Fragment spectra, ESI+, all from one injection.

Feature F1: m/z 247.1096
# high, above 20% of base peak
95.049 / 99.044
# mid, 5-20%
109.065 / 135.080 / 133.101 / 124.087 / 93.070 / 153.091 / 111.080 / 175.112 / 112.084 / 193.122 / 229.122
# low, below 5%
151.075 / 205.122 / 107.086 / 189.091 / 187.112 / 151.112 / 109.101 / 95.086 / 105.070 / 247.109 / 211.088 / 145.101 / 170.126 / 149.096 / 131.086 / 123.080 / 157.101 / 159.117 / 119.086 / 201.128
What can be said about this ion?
Fragments with one fitting formula: 153.091 C9H13O2+, 135.080 C9H11O+, 111.080 C7H11O+, 109.065 C7H9O+, 99.044 C5H7O2+, 95.049 C6H7O+, 93.070 C7H9+. Candidate ion formulas, none certain: C13H20KO2+ (score 0.09, explains 84%). RT 7.0 min.

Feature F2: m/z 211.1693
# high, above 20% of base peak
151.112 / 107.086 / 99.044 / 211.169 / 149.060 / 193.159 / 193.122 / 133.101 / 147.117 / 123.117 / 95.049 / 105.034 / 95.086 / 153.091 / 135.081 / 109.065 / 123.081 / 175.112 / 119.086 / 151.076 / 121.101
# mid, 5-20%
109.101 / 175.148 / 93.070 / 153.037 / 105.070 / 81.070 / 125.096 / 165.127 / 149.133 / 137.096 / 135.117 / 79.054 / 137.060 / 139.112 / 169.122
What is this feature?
Likely formula C13H22O2 ([M+H]+, ion C13H23O2+). RT 7.1 min.
Assigned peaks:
  79.054 C6H7+ (C7H16O2 lost)
  81.070 C6H9+ (C7H14O2 lost)
  93.070 C7H9+ (C6H14O2 lost)
  95.049 C6H7O+ (C7H16O lost)
  95.086 C7H11+ (C6H12O2 lost)
  99.044 C5H7O2+ (C8H16 lost)
  105.070 C8H9+ (C5H14O2 lost)
  107.086 C8H11+ (C5H12O2 lost)
  109.065 C7H9O+ (C6H14O lost)
  109.101 C8H13+ (C5H10O2 lost)
  123.117 C9H15+ (C4H8O2 lost)
  125.096 C8H13O+ (C5H10O lost)
  135.117 C10H15+ (C3H8O2 lost)
  137.096 C9H13O+ (C4H10O lost)
  139.112 C9H15O+ (C4H8O lost)
  147.117 C11H15+ (C2H8O2 lost)
  149.133 C11H17+ (C2H6O2 lost)
  151.112 C10H15O+ (C3H8O lost)
  153.091 C9H13O2+ (C4H10 lost)
  165.127 C11H17O+ (C2H6O lost)
  169.122 C10H17O2+ (C3H6 lost)
  175.148 C13H19+ (2 H2O lost)
  193.159 C13H21O+ (H2O lost)
  211.169 precursor

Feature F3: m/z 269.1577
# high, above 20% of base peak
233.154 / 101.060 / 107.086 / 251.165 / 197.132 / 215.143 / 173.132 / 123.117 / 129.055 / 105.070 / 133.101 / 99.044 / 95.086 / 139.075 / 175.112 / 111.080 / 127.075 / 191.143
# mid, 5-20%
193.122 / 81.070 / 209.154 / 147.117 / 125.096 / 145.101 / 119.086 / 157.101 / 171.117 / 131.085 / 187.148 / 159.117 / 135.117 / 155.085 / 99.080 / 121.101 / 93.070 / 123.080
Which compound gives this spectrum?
Ion formula probably C15H25O2S+. A better scan would help confirm this. RT 7.2 min.
Assigned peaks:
  81.070 C6H9+ (C9H16O2S lost)
  93.070 C7H9+ (C8H16O2S lost)
  95.086 C7H11+ (C8H14O2S lost)
  99.044 C5H7O2+ (C10H18S lost)
  99.080 C6H11O+ (C9H14OS lost)
  101.060 C5H9O2+ (C10H16S lost)
  105.070 C8H9+ (C7H16O2S lost)
  107.086 C8H11+ (C7H14O2S lost)
  111.080 C7H11O+ (C8H14OS lost)
  119.086 C9H11+ (C6H14O2S lost)
  123.117 C9H15+ (C6H10O2S lost)
  125.096 C8H13O+ (C7H12OS lost)
  127.075 C7H11O2+ (C8H14S lost)
  131.085 C10H11+ (C5H14O2S lost)
  135.117 C10H15+ (C5H10O2S lost)
  139.075 C8H11O2+ (C7H14S lost)
  145.101 C11H13+ (C4H12O2S lost)
  147.117 C11H15+ (C4H10O2S lost)
  155.085 C12H11+ (C3H14O2S lost)
  157.101 C12H13+ (C3H12O2S lost)
  159.117 C12H15+ (C3H10O2S lost)
  171.117 C13H15+ (C2H10O2S lost)
  173.132 C13H17+ (C2H8O2S lost)
  175.112 C12H15O+ (C3H10OS lost)
  187.148 C14H19+ (CH6O2S lost)
  191.143 C13H19O+ (C2H6OS lost)
  193.122 C12H17O2+ (C3H8S lost)
  197.132 C15H17+ (H8O2S lost)
  209.154 C13H21O2+ (C2H4S lost)
  215.143 C15H19O+ (H6OS lost)
  233.154 C15H21O2+ (H4S lost)

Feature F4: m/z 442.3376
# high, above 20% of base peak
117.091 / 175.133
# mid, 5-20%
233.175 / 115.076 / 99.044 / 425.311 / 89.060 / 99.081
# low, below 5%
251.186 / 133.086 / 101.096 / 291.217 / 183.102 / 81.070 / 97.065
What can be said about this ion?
[M+NH4]+ of C21H44O8; probably PPG (7), CC(O)COC(C)COC(C)COC(C)COC(C)COC(C)COC(C)CO or a near isomer. RT 7.2 min.
Assigned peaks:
  89.060 C4H9O2+
  99.044 C5H7O2+
  99.081 C6H11O+
  115.076 C6H11O2+
  117.091 C6H13O2+
  175.133 C9H19O3+
  233.175 C12H25O4+
  251.186 C12H27O5+ (C9H21NO3 lost)
  425.311 C21H45O8+ (NH3 lost)
Chance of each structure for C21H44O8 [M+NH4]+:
  0.43 PPG (7), CC(O)COC(C)COC(C)COC(C)COC(C)COC(C)COC(C)CO
  0.10 OCCCOCCCOCCCOCCCOCCCOCCCOCCCO
  0.07 CC(O)COCC(C)OCC(C)OCC(C)OCC(C)OCC(C)OCC(C)O
  0.40 not listed

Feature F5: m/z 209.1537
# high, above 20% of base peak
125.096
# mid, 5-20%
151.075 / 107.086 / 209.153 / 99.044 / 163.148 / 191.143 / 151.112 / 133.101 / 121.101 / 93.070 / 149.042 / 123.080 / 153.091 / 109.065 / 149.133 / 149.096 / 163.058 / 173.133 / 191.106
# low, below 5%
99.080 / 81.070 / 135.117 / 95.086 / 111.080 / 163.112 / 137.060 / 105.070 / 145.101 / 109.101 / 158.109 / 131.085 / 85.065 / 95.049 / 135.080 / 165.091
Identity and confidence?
Composition C13H21O2+; not identified further. A better scan would help confirm this. RT 7.3 min.
Assigned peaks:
  81.070 C6H9+ (C7H12O2 lost)
  93.070 C7H9+ (C6H12O2 lost)
  95.086 C7H11+ (C6H10O2 lost)
  99.044 C5H7O2+ (C8H14 lost)
  99.080 C6H11O+ (C7H10O lost)
  107.086 C8H11+ (C5H10O2 lost)
  109.065 C7H9O+ (C6H12O lost)
  111.080 C7H11O+ (C6H10O lost)
  125.096 C8H13O+ (C5H8O lost)
  135.117 C10H15+ (C3H6O2 lost)
  149.096 C10H13O+ (C3H8O lost)
  149.133 C11H17+ (C2H4O2 lost)
  151.075 C9H11O2+ (C4H10 lost)
  151.112 C10H15O+ (C3H6O lost)
  153.091 C9H13O2+ (C4H8 lost)
  163.148 C12H19+ (CH2O2 lost)
  173.133 C13H17+ (2 H2O lost)
  191.143 C13H19O+ (H2O lost)
  209.153 precursor

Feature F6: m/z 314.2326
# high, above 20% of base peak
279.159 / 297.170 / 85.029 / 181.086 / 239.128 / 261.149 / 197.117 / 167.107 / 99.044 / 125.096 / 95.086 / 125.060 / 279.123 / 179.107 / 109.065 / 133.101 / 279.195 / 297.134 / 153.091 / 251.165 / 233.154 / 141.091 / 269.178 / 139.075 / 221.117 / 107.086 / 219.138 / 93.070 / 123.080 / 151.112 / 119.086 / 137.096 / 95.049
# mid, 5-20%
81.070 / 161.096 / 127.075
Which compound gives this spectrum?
Ion formula probably C17H32NO4+. A better scan would help confirm this. RT 7.3 min.
Assigned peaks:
  81.070 C6H9+
  85.029 C4H5O2+
  93.070 C7H9+
  95.049 C6H7O+
  95.086 C7H11+
  99.044 C5H7O2+
  107.086 C8H11+
  109.065 C7H9O+
  119.086 C9H11+ (C8H21NO4 lost)
  125.060 C7H9O2+ (C10H23NO2 lost)
  125.096 C8H13O+ (C9H19NO3 lost)
  127.075 C7H11O2+ (C10H21NO2 lost)
  137.096 C9H13O+ (C8H19NO3 lost)
  139.075 C8H11O2+ (C9H21NO2 lost)
  141.091 C8H13O2+ (C9H19NO2 lost)
  151.112 C10H15O+ (C7H17NO3 lost)
  153.091 C9H13O2+ (C8H19NO2 lost)
  161.096 C11H13O+ (C6H19NO3 lost)
  167.107 C10H15O2+ (C7H17NO2 lost)
  197.117 C11H17O3+ (C6H15NO lost)
  219.138 C14H19O2+ (C3H13NO2 lost)
  233.154 C15H21O2+ (C2H11NO2 lost)
  251.165 C15H23O3+ (C2H9NO lost)
  279.195 C17H27O3+ (H2O + NH3 lost)

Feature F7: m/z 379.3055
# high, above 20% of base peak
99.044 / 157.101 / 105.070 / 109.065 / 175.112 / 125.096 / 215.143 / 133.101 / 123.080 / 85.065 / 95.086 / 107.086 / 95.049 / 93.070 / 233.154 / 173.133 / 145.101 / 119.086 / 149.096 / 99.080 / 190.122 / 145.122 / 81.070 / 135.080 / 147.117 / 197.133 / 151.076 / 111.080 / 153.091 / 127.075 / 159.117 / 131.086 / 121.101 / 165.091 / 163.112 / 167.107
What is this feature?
Ion formula probably C20H43O6+. The call may need more than this one scan. RT 7.3 min.
Assigned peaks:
  81.070 C6H9+
  85.065 C5H9O+
  93.070 C7H9+
  95.049 C6H7O+
  95.086 C7H11+
  99.044 C5H7O2+
  99.080 C6H11O+
  105.070 C8H9+
  107.086 C8H11+
  109.065 C7H9O+
  111.080 C7H11O+
  119.086 C9H11+
  125.096 C8H13O+
  127.075 C7H11O2+
  131.086 C10H11+
  135.080 C9H11O+
  145.101 C11H13+
  145.122 C8H17O2+
  147.117 C11H15+
  149.096 C10H13O+
  151.076 C9H11O2+
  153.091 C9H13O2+
  157.101 C12H13+
  159.117 C12H15+
  163.112 C11H15O+
  165.091 C10H13O2+
  167.107 C10H15O2+
  173.133 C13H17+
  175.112 C12H15O+
Chance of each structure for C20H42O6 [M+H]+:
  0.24 2-[2-[2-[2-(2-decoxyethoxy)ethoxy]ethoxy]ethoxy]ethanol, CCCCCCCCCCOCCOCCOCCOCCOCCO
  0.76 not listed

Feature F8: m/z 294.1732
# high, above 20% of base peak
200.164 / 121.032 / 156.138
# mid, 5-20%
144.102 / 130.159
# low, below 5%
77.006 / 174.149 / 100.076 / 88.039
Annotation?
Likely formula C13H27NO4S ([M+H]+, ion C13H28NO4S+). RT 7.3 min.
Assigned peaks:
  77.006 C2H5OS+
  121.032 C4H9O2S+ (C9H19NO2 lost)
  130.159 C8H20N+ (C5H8O4S lost)
  144.102 C7H14NO2+ (C6H14O2S lost)
  156.138 C9H18NO+ (C4H10O3S lost)
  174.149 C9H20NO2+ (C4H8O2S lost)
  200.164 C11H22NO2+ (C2H6O2S lost)

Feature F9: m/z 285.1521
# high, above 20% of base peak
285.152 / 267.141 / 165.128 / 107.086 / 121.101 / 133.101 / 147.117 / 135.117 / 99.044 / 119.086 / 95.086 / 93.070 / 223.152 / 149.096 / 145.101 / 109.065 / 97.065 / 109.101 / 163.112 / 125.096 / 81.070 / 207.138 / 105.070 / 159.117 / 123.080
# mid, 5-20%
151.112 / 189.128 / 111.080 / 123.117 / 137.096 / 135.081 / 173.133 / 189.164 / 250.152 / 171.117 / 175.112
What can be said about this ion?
Likely formula C15H24O3S ([M+H]+, ion C15H25O3S+). RT 7.4 min.
Assigned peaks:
  81.070 C6H9+
  93.070 C7H9+ (C8H16O3S lost)
  95.086 C7H11+ (C8H14O3S lost)
  97.065 C6H9O+ (C9H16O2S lost)
  99.044 C5H7O2+ (C10H18OS lost)
  105.070 C8H9+ (C7H16O3S lost)
  107.086 C8H11+ (C7H14O3S lost)
  109.065 C7H9O+ (C8H16O2S lost)
  109.101 C8H13+ (C7H12O3S lost)
  111.080 C7H11O+ (C8H14O2S lost)
  119.086 C9H11+ (C6H14O3S lost)
  123.117 C9H15+ (C6H10O3S lost)
  125.096 C8H13O+ (C7H12O2S lost)
  135.081 C9H11O+ (C6H14O2S lost)
  135.117 C10H15+ (C5H10O3S lost)
  137.096 C9H13O+ (C6H12O2S lost)
  145.101 C11H13+ (C4H12O3S lost)
  147.117 C11H15+ (C4H10O3S lost)
  149.096 C10H13O+ (C5H12O2S lost)
  151.112 C10H15O+ (C5H10O2S lost)
  159.117 C12H15+ (C3H10O3S lost)
  163.112 C11H15O+ (C4H10O2S lost)
  165.128 C11H17O+ (C4H8O2S lost)
  171.117 C13H15+ (C2H10O3S lost)
  173.133 C13H17+ (C2H8O3S lost)
  175.112 C12H15O+ (C3H10O2S lost)
  189.128 C13H17O+ (C2H8O2S lost)
  189.164 C14H21+ (CH4O3S lost)
  207.138 C13H19O2+ (C2H6OS lost)
  223.152 C14H23S+ (CH2O3 lost)
  267.141 C15H23O2S+ (H2O lost)
  285.152 precursor

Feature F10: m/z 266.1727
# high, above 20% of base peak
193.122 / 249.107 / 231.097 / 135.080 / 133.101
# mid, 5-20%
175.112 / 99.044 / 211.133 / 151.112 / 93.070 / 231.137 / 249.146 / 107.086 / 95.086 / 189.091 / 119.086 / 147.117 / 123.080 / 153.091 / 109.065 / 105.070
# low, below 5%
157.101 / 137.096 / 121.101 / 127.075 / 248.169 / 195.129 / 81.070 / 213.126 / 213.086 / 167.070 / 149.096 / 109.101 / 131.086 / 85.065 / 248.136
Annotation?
Fragments with one fitting formula: 99.044 C5H7O2+, 95.086 C7H11+. RT 7.4 min.

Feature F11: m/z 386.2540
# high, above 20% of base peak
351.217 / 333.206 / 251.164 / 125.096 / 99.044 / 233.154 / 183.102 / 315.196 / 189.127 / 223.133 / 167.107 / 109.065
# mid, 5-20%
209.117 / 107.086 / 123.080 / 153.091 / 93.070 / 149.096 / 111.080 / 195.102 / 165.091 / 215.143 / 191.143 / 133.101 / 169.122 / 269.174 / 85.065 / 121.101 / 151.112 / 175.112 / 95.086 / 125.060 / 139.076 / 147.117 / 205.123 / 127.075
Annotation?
Ion formula probably C20H36NO6+. RT 7.5 min.
Assigned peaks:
  85.065 C5H9O+
  93.070 C7H9+
  95.086 C7H11+
  99.044 C5H7O2+
  107.086 C8H11+
  109.065 C7H9O+
  111.080 C7H11O+
  125.060 C7H9O2+
  125.096 C8H13O+
  127.075 C7H11O2+
  139.076 C8H11O2+
  147.117 C11H15+
  149.096 C10H13O+
  151.112 C10H15O+
  153.091 C9H13O2+
  165.091 C10H13O2+
  167.107 C10H15O2+
  169.122 C10H17O2+
  175.112 C12H15O+
  183.102 C10H15O3+
  189.127 C13H17O+ (C7H19NO5 lost)
  191.143 C13H19O+ (C7H17NO5 lost)
  195.102 C11H15O3+ (C9H21NO3 lost)
  205.123 C13H17O2+ (C7H19NO4 lost)
  209.117 C12H17O3+ (C8H19NO3 lost)
  223.133 C13H19O3+ (C7H17NO3 lost)
  251.164 C15H23O3+ (C5H13NO3 lost)
  269.174 C15H25O4+ (C5H11NO2 lost)
  315.196 C20H27O3+ (H9NO3 lost)
  333.206 C20H29O4+ (2 H2O + NH3 lost)
  351.217 C20H31O5+ (H2O + NH3 lost)

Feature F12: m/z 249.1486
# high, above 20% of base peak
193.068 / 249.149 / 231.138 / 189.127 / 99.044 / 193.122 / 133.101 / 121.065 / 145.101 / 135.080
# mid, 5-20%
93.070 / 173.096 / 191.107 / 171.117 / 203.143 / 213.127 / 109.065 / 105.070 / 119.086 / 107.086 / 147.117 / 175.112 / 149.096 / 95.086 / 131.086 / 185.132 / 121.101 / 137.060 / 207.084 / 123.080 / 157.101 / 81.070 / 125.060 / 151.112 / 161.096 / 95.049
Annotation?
Likely formula C15H20O3 ([M+H]+, ion C15H21O3+). RT 7.5 min.
Assigned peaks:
  81.070 C6H9+ (C9H12O3 lost)
  93.070 C7H9+ (C8H12O3 lost)
  95.049 C6H7O+ (C9H14O2 lost)
  95.086 C7H11+ (C8H10O3 lost)
  99.044 C5H7O2+ (C10H14O lost)
  105.070 C8H9+ (C7H12O3 lost)
  107.086 C8H11+ (C7H10O3 lost)
  109.065 C7H9O+ (C8H12O2 lost)
  119.086 C9H11+ (C6H10O3 lost)
  121.065 C8H9O+ (C7H12O2 lost)
  125.060 C7H9O2+ (C8H12O lost)
  131.086 C10H11+ (C5H10O3 lost)
  135.080 C9H11O+ (C6H10O2 lost)
  137.060 C8H9O2+ (C7H12O lost)
  145.101 C11H13+ (C4H8O3 lost)
  147.117 C11H15+ (C4H6O3 lost)
  149.096 C10H13O+ (C5H8O2 lost)
  151.112 C10H15O+ (C5H6O2 lost)
  157.101 C12H13+ (C3H8O3 lost)
  161.096 C11H13O+ (C4H8O2 lost)
  171.117 C13H15+ (C2H6O3 lost)
  173.096 C12H13O+ (C3H8O2 lost)
  175.112 C12H15O+ (C3H6O2 lost)
  185.132 C14H17+ (CH2O2 + H2O lost)
  189.127 C13H17O+ (C2H4O2 lost)
  191.107 C12H15O2+ (C3H6O lost)
  193.122 C12H17O2+ (C3H4O lost)
  203.143 C14H19O+ (CH2O2 lost)
  213.127 C15H17O+ (2 H2O lost)
  231.138 C15H19O2+ (H2O lost)
  249.149 precursor

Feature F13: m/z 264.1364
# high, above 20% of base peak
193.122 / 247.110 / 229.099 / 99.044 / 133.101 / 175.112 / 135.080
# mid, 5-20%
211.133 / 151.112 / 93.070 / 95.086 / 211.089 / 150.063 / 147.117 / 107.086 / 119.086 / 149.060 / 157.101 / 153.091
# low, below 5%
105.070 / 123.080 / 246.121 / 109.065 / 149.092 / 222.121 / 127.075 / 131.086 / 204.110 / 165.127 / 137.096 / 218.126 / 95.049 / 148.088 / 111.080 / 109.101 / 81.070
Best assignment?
Ion formula probably C13H23KNO2+. Another ion of the same compound would help confirm this. RT 7.5 min.
Assigned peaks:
  93.070 C7H9+ (C6H14KNO2 lost)
  95.086 C7H11+ (C6H12KNO2 lost)
  99.044 C5H7O2+ (C8H16KN lost)
  105.070 C8H9+ (C5H14KNO2 lost)
  107.086 C8H11+ (C5H12KNO2 lost)
  109.065 C7H9O+ (C6H14KNO lost)
  119.086 C9H11+ (C4H12KNO2 lost)
  135.080 C9H11O+ (C4H12KNO lost)
  147.117 C11H15+ (C2H8KNO2 lost)
  151.112 C10H15O+ (C3H8KNO lost)
  153.091 C9H13O2+ (C4H10KN lost)
  157.101 C12H13+ (CH10KNO2 lost)
  175.112 C12H15O+ (CH8KNO lost)
  193.122 C12H17O2+ (CH6KN lost)
  211.089 C13H16K+ (2 H2O + NH3 lost)
  229.099 C13H18KO+ (H2O + NH3 lost)
  247.110 C13H20KO2+ (NH3 lost)

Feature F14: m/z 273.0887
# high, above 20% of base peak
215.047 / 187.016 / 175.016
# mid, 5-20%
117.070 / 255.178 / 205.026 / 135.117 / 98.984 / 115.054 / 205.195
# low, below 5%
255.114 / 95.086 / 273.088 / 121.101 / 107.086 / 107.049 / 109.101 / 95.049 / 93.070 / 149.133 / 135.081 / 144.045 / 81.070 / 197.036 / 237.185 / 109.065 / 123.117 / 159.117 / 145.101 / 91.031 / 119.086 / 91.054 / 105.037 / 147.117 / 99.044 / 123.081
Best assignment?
Ion formula probably C12H18O5P+. RT 7.5 min.
Assigned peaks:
  95.086 C7H11+ (C5H7O5P lost)
  98.984 H4O4P+ (C12H14O lost)
  107.086 C8H11+ (C4H7O5P lost)
  115.054 C9H7+ (C3H11O5P lost)
  117.070 C9H9+ (C3H9O5P lost)
  135.117 C10H15+ (C2H3O5P lost)
  175.016 C6H8O4P+ (C6H10O lost)
  187.016 C7H8O4P+ (C5H10O lost)
  205.026 C7H10O5P+ (C5H8 lost)
  215.047 C9H12O4P+ (C3H6O lost)
  273.088 precursor

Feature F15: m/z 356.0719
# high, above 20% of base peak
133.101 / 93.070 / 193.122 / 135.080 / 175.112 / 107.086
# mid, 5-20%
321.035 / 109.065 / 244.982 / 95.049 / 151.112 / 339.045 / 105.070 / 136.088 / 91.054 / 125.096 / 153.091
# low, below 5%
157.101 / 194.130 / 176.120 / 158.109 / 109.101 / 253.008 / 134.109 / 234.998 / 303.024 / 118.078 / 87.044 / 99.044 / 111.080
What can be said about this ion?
Neutral losses: NH3 to 339.045, H2O + NH3 to 321.035. Fragments with one fitting formula: 153.091 C9H13O2+, 151.112 C10H15O+, 135.080 C9H11O+, 125.096 C8H13O+, 109.065 C7H9O+, 107.086 C8H11+, 105.070 C8H9+, 95.049 C6H7O+, 93.070 C7H9+, 91.054 C7H7+. Candidate ion formulas, none certain: C16H19ClNO4S+ (score 0.45, explains 100%). RT 7.5 min.

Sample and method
Source given for the study: environmental samples
Instrument: Q Exactive
Study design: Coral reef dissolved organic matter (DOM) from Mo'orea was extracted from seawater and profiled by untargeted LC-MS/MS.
Method: Q Exactive LC-MS/MS, PPL extract
Setting: coral reef, Mo'orea
Material: seawater DOM (PPL extract)
Dataset: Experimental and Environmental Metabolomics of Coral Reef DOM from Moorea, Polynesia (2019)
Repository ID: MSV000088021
